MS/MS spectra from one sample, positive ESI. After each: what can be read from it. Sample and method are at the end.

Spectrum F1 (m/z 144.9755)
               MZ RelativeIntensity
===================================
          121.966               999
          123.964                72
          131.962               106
Reads as inorganic or metal-containing ion. Elutes at 10.2 min.

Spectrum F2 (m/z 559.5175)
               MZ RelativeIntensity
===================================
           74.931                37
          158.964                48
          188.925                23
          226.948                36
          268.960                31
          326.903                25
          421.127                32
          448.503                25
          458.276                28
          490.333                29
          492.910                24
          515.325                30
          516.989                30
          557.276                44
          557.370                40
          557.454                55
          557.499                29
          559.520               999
Ion formula probably C34H68N2NaO2+. This ion alone may not settle the call. Elutes at 10.3 min.

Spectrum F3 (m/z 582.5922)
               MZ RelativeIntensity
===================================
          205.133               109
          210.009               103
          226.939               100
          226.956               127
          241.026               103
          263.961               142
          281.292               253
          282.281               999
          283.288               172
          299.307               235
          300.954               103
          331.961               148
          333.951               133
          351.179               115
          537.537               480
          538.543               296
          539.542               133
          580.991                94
Tentatively N-[2-(hexadecanoylamino)ethyl]octadecanamide, CCCCCCCCCCCCCCCCCC(=O)NCCNC(=O)CCCCCCCCCCCCCCC or a related isomer (C36H72N2O2, [M+NH4]+). A better scan would help confirm this. Elutes at 10.4 min.
Ranked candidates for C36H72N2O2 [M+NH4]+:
N-[2-(hexadecanoylamino)ethyl]octadecanamide, CCCCCCCCCCCCCCCCCC(=O)NCCNC(=O)CCCCCCCCCCCCCCC 69%
not listed 31%

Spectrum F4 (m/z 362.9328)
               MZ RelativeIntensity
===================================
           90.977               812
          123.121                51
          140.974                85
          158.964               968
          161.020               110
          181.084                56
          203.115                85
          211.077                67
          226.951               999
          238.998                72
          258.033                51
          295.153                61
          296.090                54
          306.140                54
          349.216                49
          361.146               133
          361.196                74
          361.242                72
Reads as inorganic or metal-containing ion. Elutes at 10.5 min.

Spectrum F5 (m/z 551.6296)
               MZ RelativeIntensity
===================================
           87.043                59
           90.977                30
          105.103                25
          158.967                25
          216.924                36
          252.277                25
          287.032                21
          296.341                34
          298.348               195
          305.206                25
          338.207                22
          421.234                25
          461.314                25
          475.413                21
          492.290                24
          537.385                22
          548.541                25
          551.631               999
Fragments with one fitting formula: 105.103 C4H13N2O+, 87.043 C4H7O2+. Elutes at 10.5 min.

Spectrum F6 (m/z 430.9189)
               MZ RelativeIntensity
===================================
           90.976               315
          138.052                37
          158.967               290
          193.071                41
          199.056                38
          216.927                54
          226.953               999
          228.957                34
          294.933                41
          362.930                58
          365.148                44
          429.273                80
Reads as inorganic or metal-containing ion. Elutes at 10.5 min.

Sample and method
Species: Homo sapiens
Mass spectrometer: impact
Run details: clinical group: healthy; extract: ethanol-water (9:1); method: C18 reverse phase, ESI positive, Maxis Impact HD; material: feces; time: day 6
Study: Malawi Legume Study
Keywords: Stool, metabolomics
Repository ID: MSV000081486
